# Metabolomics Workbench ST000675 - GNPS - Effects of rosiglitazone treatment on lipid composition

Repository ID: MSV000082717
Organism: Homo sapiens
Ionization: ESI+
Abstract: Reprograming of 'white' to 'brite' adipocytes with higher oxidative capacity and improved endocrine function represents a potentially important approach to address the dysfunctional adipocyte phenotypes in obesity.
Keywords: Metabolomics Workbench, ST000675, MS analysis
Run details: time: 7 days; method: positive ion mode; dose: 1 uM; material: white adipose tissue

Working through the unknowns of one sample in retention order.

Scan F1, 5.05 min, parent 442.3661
strong (>30%): 165.0906 [C10H13O2+] 425.3423 [C29H45O2+ (loss of NH3)]
medium (5-30%): 149.1319 [C11H17+] 205.1203 233.1529 [C15H21O2+] 247.2423 [C18H31+ (loss of C11H17NO2)] 442.3690 [C29H48NO2+ (precursor)]
weak (<5%): 81.0711 123.1141 137.0934 137.1304 179.1054 205.1927 407.2533
Interpretation: [M+NH4]+ of C29H44O2; best candidate, uncertain: alpha-Tocotrienol, CC(C)=CCCC(C)=CCCC(C)=CCCC1(C)CCc2c(C)c(O)c(C)c(C)c2O1.
Chance of each structure for C29H44O2 [M+NH4]+: alpha-Tocotrienol, CC(C)=CCCC(C)=CCCC(C)=CCCC1(C)CCc2c(C)c(O)c(C)c(C)c2O1 61%; COc1cc2c(c(C)c1C)OC(C)(CCC=C(C)CCC=C(C)CCC=C(C)C)CC2 3%; other 36%

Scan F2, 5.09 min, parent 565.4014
strong (>30%): 203.1415 [C14H19O+] 565.4007 [C40H53O2+ (precursor)]
medium (5-30%): 133.0657 [C9H9O+] 363.2666 [C26H35O+] 509.1844
weak (<5%): 119.0841 159.1156 [C12H15+] 205.1541 209.1292 215.1434 [C15H19O+] 217.1600 [C15H21O+] 223.0450 281.1920 [C20H25O+] 283.2073 [C20H27O+] 293.1852 295.2066 [C21H27O+] 401.2693 413.2771
Interpretation: [M+H]+ of C40H52O2; best candidate, uncertain: Canthaxanthin (Euglenanone), CC(C=CC=C(C)C=CC1=C(C)C(=O)CCC1(C)C)=CC=CC=C(C)C=CC=C(C)C=CC1=C(C)C(=O)CCC1(C)C.
Chance of each structure for C40H52O2 [M+H]+: Canthaxanthin (Euglenanone), CC(C=CC=C(C)C=CC1=C(C)C(=O)CCC1(C)C)=CC=CC=C(C)C=CC=C(C)C=CC1=C(C)C(=O)CCC1(C)C 56%; CC(C=CC=C(C)C=CC1=C(C)C(=O)CCC1(C)C)=CC=CC=C(C)C=CC=C(C)CCC1=C(C)C(=O)C=CC1(C)C 5%; other 39%

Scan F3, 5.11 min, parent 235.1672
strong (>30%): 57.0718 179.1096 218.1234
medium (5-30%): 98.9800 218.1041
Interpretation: The ion is C15H23O2+. This scan alone may not settle the call.

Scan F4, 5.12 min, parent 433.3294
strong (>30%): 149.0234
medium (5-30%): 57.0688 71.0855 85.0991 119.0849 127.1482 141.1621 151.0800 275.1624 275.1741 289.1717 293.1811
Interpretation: Tentative formulas, best first: C27H45O4+ (score 0.55, explains 55%). If C27H45O4+: assigned ions: 275.1624 C17H23O3+, 149.0234 C8H5O3+, 127.1482 C9H19+, 119.0849 C9H11+, 71.0855 C5H11+, 57.0688 C4H9+. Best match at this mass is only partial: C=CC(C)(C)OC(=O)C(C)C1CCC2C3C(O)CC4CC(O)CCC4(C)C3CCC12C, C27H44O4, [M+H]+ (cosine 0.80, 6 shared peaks).

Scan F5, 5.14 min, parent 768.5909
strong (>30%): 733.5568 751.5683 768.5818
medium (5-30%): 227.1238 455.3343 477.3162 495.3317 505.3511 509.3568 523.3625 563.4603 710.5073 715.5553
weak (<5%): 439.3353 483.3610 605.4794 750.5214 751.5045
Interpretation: Neutral losses: NH3 to 751.5683, H2O + NH3 to 733.5568.

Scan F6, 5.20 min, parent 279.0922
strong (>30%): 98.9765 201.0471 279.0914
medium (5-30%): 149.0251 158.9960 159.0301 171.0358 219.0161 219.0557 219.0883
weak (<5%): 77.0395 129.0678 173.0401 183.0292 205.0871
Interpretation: Triphenylphosphine oxide, O=P(c1ccccc1)(c1ccccc1)c1ccccc1 or a close isomer (C18H15OP, [M+H]+).

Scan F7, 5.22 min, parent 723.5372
strong (>30%): 723.5399 [C39H77N2NaO6P+ (precursor)]
medium (5-30%): 540.4598 540.4788 664.4654 [C36H68NNaO6P+ (loss of C3H9N)]
weak (<5%): 101.1076 102.1272 [C6H16N+] 103.1260 146.9828 706.4944
Interpretation: Tentatively the lipid SM 34:2;O2 (C39H77N2O6P, [M+Na]+).

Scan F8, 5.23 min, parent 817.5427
strong (>30%): 219.1727 817.5520 [C48H73N4O7+ (precursor)]
medium (5-30%): 217.1584 [C15H21O+] 346.1762 [C18H24N3O4+] 564.3394 [C33H46N3O5+] 632.3201 744.4451 782.5053 [C48H68N3O6+ (loss of H2O + NH3)]
weak (<5%): 163.1123 [C11H15O+] 260.1689 531.3658 576.2739 [C32H38N3O7+] 632.3458 687.4969 688.3802 688.3951 [C40H54N3O7+ (loss of C8H19N)] 771.5604 782.5859
Interpretation: Best ion formula, uncertain: C48H73N4O7+.
Chance of each structure for C48H69N3O7 [M+NH4]+: CC(C)(C)c1cc(Cn2c(=O)n(Cc3cc(C(C)(C)C)c(O)c(C(C)(C)C)c3)c(=O)n(C(O)c3cc(C(C)(C)C)c(O)c(C(C)(C)C)c3)c2=O)cc(C(C)(C)C)c1O (in silico) 12%; CC(C)(C)c1cc(Cn2c(=O)n(Cc3cc(C(C)(C)C)c(O)c(C(C)(C)C)c3)c(=O)n(Cc3cc(C(C)(C)C)c(O)c(C(C)(C)CO)c3)c2=O)cc(C(C)(C)C)c1O (in silico) 4%; other 84%
